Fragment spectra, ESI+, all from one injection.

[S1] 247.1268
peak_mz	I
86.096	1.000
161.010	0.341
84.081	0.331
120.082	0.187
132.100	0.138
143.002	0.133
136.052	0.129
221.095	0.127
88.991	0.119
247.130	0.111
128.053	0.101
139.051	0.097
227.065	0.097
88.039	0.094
Small ions: 86.096 C5H12N+, 84.081 C5H10N+. Often a marker: 86.096 (leucine or isoleucine immonium), 84.081 (lysine or pipecolate immonium); isomers are possible. No confident formula. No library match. Retention time: 1.5 min.

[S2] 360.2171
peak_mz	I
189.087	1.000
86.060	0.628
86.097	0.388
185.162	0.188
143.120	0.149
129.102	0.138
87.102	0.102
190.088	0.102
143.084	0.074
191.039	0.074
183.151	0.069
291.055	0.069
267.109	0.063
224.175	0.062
Ion formula probably C21H30NO4+. Much of the strong signal is not assigned to this ion. Retention time: 1.5 min.

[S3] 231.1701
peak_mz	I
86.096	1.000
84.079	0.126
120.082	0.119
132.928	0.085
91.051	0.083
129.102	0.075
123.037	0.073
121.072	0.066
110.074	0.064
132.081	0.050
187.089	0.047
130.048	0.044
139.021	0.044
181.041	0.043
C11H23N2O3+; most likely C11H22N2O3 as [M+H]+. No structure assigned. Class: Carboxylic acids and derivatives. Retention time: 1.5 min.
Peaks: 86.096 C5H12N+ loss of C6H11NO3; 91.051 C2H7N2O2+ loss of C9H16O; 120.082 C8H10N+ loss of C3H13NO3; 129.102 C6H13N2O+ loss of C5H10O2; 132.081 C9H10N+ loss of C2H13NO3

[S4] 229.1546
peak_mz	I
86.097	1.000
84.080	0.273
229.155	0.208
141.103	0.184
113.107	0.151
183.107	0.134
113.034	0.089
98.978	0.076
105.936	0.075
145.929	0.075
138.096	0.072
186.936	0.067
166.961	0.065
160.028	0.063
C11H21N2O3+; most likely C11H20N2O3 as [M+H]+. No structure assigned. Class: Carboxylic acids and derivatives. Retention time: 1.6 min.
Peaks: 84.080 C5H10N+ loss of C6H11NO3; 86.097 C5H12N+ loss of C6H9NO3; 113.034 C4H5N2O2+ loss of C7H16O; 113.107 C6H13N2+ loss of C5H8O3; 141.103 C7H13N2O+ loss of C4H8O2; 229.155 precursor

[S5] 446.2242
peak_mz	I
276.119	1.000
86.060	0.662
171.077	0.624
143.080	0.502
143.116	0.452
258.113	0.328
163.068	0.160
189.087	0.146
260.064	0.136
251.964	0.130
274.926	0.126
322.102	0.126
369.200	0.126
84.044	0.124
C18H32N5O8+; most likely C18H31N5O8 as [M+H]+. No structure assigned. A better scan would help confirm this. Retention time: 1.6 min.
Peaks: 84.044 C4H6NO+; 86.060 C4H8NO+; 189.087 C7H13N2O4+; 258.113 C15H16NO3+ loss of C3H16N4O5; 276.119 C10H18N3O6+ loss of C8H14N2O2

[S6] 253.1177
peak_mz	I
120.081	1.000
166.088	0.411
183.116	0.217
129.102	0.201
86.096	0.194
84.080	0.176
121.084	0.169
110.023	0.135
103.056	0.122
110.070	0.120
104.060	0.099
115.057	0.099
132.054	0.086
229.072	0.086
Ion formula probably C12H17N2O4+. Class: Carboxylic acids and derivatives. Retention time: 1.6 min.
Ranked candidates for C12H16N2O4 [M+H]+: Ser-phe, NC(CO)C(=O)NC(Cc1ccccc1)C(=O)O 7%; H-Phe-Ser-OH, NC(Cc1ccccc1)C(=O)NC(CO)C(=O)O 3%; something else 90%
Peaks: 84.080 C5H10N+ loss of C7H7NO4; 86.096 C5H12N+ loss of C7H5NO4; 110.023 C5H4NO2+ loss of C7H13NO2; 120.081 C8H10N+ loss of C4H7NO4; 129.102 C6H13N2O+ loss of C6H4O3

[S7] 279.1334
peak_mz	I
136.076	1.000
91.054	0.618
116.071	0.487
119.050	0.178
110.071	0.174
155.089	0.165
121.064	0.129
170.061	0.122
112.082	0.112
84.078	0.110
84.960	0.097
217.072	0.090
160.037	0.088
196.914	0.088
C14H19N2O4+; most likely C14H18N2O4 as [M+H]+. No structure assigned. Class: Carboxylic acids and derivatives. Retention time: 1.6 min.
Peaks: 91.054 C7H7+ loss of C7H12N2O4; 116.071 C5H10NO2+ loss of C9H9NO2; 119.050 C8H7O+ loss of C6H12N2O3; 121.064 C8H9O+ loss of C6H10N2O3; 136.076 C8H10NO+ loss of C6H9NO3; 170.061 C11H8NO+ loss of C3H11NO3

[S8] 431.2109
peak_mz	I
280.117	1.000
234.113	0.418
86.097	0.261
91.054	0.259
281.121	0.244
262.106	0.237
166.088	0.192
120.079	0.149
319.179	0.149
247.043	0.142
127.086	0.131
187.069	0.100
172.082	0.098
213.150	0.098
Small ions: 91.054 C7H7+, 86.097 C5H12N+. Often a marker: 91.054 (benzyl or tropylium), 86.097 (leucine or isoleucine immonium); isomers are possible. No confident formula. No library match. Retention time: 1.7 min.

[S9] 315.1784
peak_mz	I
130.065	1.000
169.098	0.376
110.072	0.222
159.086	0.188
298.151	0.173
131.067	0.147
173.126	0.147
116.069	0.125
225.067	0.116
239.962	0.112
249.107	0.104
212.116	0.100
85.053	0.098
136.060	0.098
Neutral losses: NH3 to 298.151. Small ions: 130.065 C9H8N+. Often a marker: 130.065 (indole methylene); isomers are possible. No confident formula. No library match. Retention time: 1.7 min.

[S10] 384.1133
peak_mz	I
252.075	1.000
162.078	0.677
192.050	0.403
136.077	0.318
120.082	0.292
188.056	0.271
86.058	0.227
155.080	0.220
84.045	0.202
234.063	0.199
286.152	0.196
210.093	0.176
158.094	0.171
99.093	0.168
Tentatively S-N6-succinyladenosine, O=C(O)CC(Nc1ncnc2c1ncn2C1OC(CO)C(O)C1O)C(=O)O (C14H17N5O8, [M+H]+). Retention time: 1.7 min.
Ranked candidates for C14H17N5O8 [M+H]+: S-N6-succinyladenosine, O=C(O)CC(Nc1ncnc2c1ncn2C1OC(CO)C(O)C1O)C(=O)O 51%; something else 49%
Peaks: 120.082 C8H10N+; 155.080 C5H9N5O+•; 162.078 C7H8N5+; 192.050 C6H10NO6+ loss of C8H8N4O2; 234.063 C9H8N5O3+ loss of C5H10O5; 252.075 C11H12N2O5+•

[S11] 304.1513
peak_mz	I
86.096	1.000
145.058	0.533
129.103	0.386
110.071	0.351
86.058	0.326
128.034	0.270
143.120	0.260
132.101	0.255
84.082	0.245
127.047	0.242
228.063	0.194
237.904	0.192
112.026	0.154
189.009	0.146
Composition C12H22N3O6+; not identified further. A better scan would help confirm this. Retention time: 1.8 min.

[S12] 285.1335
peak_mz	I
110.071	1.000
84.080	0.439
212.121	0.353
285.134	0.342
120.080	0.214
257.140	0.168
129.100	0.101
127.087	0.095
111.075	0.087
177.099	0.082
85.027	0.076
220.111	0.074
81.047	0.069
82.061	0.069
C15H17N4O2+; most likely C15H16N4O2 as [M+H]+. No structure assigned. A better scan would help confirm this. Retention time: 1.8 min.
Ranked candidates for C15H16N4O2 [M+H]+: CYCLO(-HIS-PHE), O=C1NC(Cc2cnc[nH]2)C(=O)NC1Cc1ccccc1 28%; something else 72%
Peaks: 84.080 C5H10N+; 110.071 C5H8N3+ loss of C10H9NO2; 127.087 C6H11N2O+ loss of C9H6N2O; 257.140 C14H17N4O+ loss of CO; 285.134 precursor

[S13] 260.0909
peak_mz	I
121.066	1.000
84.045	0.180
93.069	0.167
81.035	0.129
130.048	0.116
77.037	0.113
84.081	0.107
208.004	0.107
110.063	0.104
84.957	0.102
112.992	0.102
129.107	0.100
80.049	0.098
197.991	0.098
C14H14NO4+; most likely C14H13NO4 as [M+H]+. No structure assigned. A better scan would help confirm this. Retention time: 1.8 min.
Peaks: 80.049 C5H6N+ loss of C9H8O4; 84.045 C4H6NO+ loss of C10H8O3; 93.069 C7H9+ loss of C7H5NO4; 121.066 C8H9O+ loss of C6H5NO3

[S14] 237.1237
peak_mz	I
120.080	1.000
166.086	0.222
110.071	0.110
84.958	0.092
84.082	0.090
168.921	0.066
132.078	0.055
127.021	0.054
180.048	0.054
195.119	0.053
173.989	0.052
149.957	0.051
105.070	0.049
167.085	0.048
C12H17N2O3+; most likely C12H16N2O3 as [M+H]+. No structure assigned. Class: Carboxylic acids and derivatives. Retention time: 1.9 min.
Ranked candidates for C12H16N2O3 [M+H]+: beta-Ala-Phe, NCCC(=O)NC(Cc1ccccc1)C(=O)O 22%; Ala-phe, CC(N)C(=O)NC(Cc1ccccc1)C(=O)O 20%; something else 58%
Peaks: 84.082 C5H10N+ loss of C7H7NO3; 105.070 C8H9+ loss of C4H8N2O3; 120.080 C8H10N+ loss of C4H7NO3; 166.086 C9H12NO2+ loss of C3H5NO

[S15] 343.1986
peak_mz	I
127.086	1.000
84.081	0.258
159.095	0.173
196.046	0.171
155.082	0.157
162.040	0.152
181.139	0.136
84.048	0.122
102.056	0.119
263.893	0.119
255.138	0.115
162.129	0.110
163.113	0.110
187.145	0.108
Ion formula probably C15H27N4O5+. A better scan would help confirm this. Retention time: 1.9 min.
Peaks: 84.081 C5H10N+; 102.056 C4H8NO2+; 127.086 C6H11N2O+; 155.082 C7H11N2O2+ loss of C8H16N2O3; 162.040 C5H8NO5+ loss of C10H19N3; 163.113 C11H15O+ loss of C4H12N4O4; 187.145 C9H19N2O2+ loss of C6H8N2O3; 255.138 C15H17N3O+•

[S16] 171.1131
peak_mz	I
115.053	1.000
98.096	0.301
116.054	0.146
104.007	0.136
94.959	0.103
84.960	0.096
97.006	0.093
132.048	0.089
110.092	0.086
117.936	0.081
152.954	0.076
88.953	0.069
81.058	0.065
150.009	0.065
Ion formula probably C8H15N2O2+. Much of the strong signal is not assigned to this ion. Retention time: 1.9 min.

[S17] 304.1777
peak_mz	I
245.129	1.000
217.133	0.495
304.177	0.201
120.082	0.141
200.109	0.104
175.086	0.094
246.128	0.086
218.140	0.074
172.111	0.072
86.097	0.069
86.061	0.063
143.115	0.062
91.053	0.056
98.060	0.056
[M+H]+ of C15H21N5O2; probably N=C(N)NCCCC1NC(=O)C(Cc2ccccc2)NC1=O or a near isomer. Class: Carboxylic acids and derivatives. Retention time: 1.9 min.
Ranked candidates for C15H21N5O2 [M+H]+: N=C(N)NCCCC1NC(=O)C(Cc2ccccc2)NC1=O 76%; something else 24%
Peaks: 86.097 C5H12N+; 91.053 C7H7+; 98.060 C5H8NO+; 172.111 C12H14N+ loss of C3H8N4O2; 175.086 C10H11N2O+ loss of C5H11N3O; 217.133 C13H17N2O+ loss of C2H5N3O; 218.140 C11H16N5+ loss of C4H6O2; 245.129 C14H17N2O2+ loss of CH5N3; 304.177 precursor

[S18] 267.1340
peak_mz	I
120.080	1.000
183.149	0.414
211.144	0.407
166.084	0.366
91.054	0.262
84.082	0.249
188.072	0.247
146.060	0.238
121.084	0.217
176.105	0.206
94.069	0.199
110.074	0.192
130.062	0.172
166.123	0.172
Ion formula probably C13H19N2O4+. Retention time: 1.9 min.
Ranked candidates for C13H18N2O4 [M+H]+: H-Thr-Phe-OH, CC(O)C(N)C(=O)NC(Cc1ccccc1)C(=O)O 7%; O=C(CNCCO)NC(Cc1ccccc1)C(=O)O (in silico) 4%; something else 89%
Peaks: 91.054 C7H7+ loss of C6H12N2O4; 120.080 C8H10N+ loss of C5H9NO4; 146.060 C9H8NO+ loss of C4H11NO3; 166.123 C10H16NO+ loss of C3H3NO3; 183.149 C10H19N2O+ loss of C3O3; 211.144 C11H19N2O2+ loss of C2O2

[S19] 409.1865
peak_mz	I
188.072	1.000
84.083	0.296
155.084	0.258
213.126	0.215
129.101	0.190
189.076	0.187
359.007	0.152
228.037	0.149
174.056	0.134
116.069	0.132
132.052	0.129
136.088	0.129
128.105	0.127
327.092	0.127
Composition C22H25N4O4+; not identified further. A better scan would help confirm this. Retention time: 1.9 min.

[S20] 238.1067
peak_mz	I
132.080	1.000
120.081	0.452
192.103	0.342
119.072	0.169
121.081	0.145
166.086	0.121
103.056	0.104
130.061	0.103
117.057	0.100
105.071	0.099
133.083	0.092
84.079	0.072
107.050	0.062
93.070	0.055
Composition C12H16NO4+; not identified further. A better scan would help confirm this. Retention time: 2.0 min.

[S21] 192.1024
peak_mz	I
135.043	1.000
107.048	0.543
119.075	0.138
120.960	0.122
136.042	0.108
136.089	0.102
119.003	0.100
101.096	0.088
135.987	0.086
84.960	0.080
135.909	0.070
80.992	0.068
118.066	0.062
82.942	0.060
Ion formula probably C11H14NO2+. Retention time: 2.0 min.
Peaks: 118.066 C8H8N+ loss of C3H6O2; 135.043 C8H7O2+ loss of C3H7N; 136.089 C9H12O+•

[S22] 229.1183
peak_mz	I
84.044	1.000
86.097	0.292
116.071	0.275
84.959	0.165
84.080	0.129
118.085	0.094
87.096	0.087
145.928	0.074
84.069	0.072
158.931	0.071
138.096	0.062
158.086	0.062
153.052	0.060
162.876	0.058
C10H17N2O4+; most likely C10H16N2O4 as [M+H]+. No structure assigned. Class: Carboxylic acids and derivatives. Retention time: 2.1 min.
Peaks: 84.044 C4H6NO+ loss of C6H11NO3; 84.080 C5H10N+ loss of C5H7NO4; 86.097 C5H12N+ loss of C5H5NO4; 116.071 C5H10NO2+ loss of C5H7NO2

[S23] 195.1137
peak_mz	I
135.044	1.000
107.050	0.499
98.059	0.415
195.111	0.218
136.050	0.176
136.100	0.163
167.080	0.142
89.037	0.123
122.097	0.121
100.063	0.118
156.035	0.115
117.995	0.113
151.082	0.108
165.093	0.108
Composition C10H15N2O2+; not identified further. A better scan would help confirm this. Retention time: 2.1 min.
Ranked candidates for C10H14N2O2 [M+H]+: O=C1C2CCCN2C(=O)C2CCCN12 42%; C=CCC1NC(=O)C2CCCN2C1=O 4%; 3,6-bis(prop-2-enyl)piperazine-2,5-dione, C=CCC1NC(=O)C(CC=C)NC1=O 3%; something else 51%
Peaks: 107.050 C7H7O+ loss of C3H8N2O; 122.097 C8H12N+ loss of C2H3NO2; 135.044 C8H7O2+ loss of C2H8N2; 136.100 C8H12N2+•; 195.111 precursor

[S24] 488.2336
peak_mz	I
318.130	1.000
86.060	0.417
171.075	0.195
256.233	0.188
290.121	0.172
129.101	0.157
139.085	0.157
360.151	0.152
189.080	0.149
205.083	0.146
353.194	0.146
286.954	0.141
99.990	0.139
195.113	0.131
Tentatively Cc1ncsc1-c1ccc(CNC(=O)C2CC(O)CN2C(=O)C(NC(=O)CN)C(C)(C)C)cc1 or a related isomer (C24H33N5O4S, [M+H]+). Retention time: 2.1 min.
Ranked candidates for C24H33N5O4S [M+H]+: Cc1ncsc1-c1ccc(CNC(=O)C2CC(O)CN2C(=O)C(NC(=O)CN)C(C)(C)C)cc1 52%; something else 48%
Peaks: 86.060 C4H8NO+; 99.990 C2N2O3+•; 129.101 C6H13N2O+; 139.085 C5H9N5+•; 171.075 C5H9N5O2+•; 189.080 C6H13N4OS+; 195.113 C10H15N2O2+; 290.121 C16H20NO2S+ loss of C8H14N4O2; 318.130 C21H20NS+ loss of C3H14N4O4

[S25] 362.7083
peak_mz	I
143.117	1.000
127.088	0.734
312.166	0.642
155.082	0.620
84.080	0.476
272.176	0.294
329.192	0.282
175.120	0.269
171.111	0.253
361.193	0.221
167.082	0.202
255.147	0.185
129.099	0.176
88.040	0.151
Small ions: 88.040 C3H6NO2+, 84.080 C5H10N+. Often a marker: 84.080 (lysine or pipecolate immonium); isomers are possible. No confident formula. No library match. Retention time: 2.2 min.

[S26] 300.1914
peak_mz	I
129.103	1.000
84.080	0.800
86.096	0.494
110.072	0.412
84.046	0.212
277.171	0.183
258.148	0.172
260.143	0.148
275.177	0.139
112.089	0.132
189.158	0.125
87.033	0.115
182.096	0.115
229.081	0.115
Ion formula probably C14H26N3O4+. Retention time: 2.2 min.
Peaks: 84.080 C5H10N+; 86.096 C5H12N+; 110.072 C5H8N3+ loss of C9H18O4; 129.103 C6H13N2O+ loss of C8H13NO3; 182.096 C13H12N+ loss of CH14N2O4

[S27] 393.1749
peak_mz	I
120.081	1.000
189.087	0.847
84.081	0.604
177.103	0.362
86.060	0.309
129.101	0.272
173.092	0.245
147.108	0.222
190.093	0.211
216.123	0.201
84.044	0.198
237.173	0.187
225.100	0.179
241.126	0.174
Ion formula probably C18H25N4O6+. A better scan would help confirm this. Retention time: 2.2 min.
Peaks: 84.044 C4H6NO+; 84.081 C5H10N+; 86.060 C4H8NO+; 120.081 C8H10N+; 173.092 C7H13N2O3+; 177.103 C10H13N2O+; 189.087 C7H13N2O4+; 216.123 C10H18NO4+ loss of C8H7N3O2; 225.100 C11H15NO4+•; 237.173 C14H23NO2+•

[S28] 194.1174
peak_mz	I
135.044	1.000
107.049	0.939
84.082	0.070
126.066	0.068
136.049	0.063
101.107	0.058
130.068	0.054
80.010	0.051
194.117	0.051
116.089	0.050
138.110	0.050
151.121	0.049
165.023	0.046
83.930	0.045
Composition C11H16NO2+; not identified further. A better scan would help confirm this. Retention time: 2.2 min.
Peaks: 84.082 C5H10N+ loss of C6H6O2; 107.049 C7H7O+ loss of C4H9NO; 135.044 C8H7O2+ loss of C3H9N; 194.117 precursor

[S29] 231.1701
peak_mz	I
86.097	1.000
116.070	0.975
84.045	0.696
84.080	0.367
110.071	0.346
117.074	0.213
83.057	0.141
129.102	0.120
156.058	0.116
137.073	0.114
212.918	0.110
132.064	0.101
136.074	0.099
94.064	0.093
C11H23N2O3+; most likely C11H22N2O3 as [M+H]+. No structure assigned. Class: Carboxylic acids and derivatives. Retention time: 2.2 min.
Peaks: 84.045 C4H6NO+ loss of C7H17NO2; 84.080 C5H10N+ loss of C6H13NO3; 86.097 C5H12N+ loss of C6H11NO3; 116.070 C5H10NO2+ loss of C6H13NO; 129.102 C6H13N2O+ loss of C5H10O2; 132.064 C5H10NO3+ loss of C6H13N

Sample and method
Acquired on: maXis
Run type: medium control
Strain: Propionibacterium acnes HL037PA2
Method: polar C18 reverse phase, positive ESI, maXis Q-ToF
Time: 72 h anaerobic incubation
Extract: methanol
Medium: fecal culture medium with bile salts
Project: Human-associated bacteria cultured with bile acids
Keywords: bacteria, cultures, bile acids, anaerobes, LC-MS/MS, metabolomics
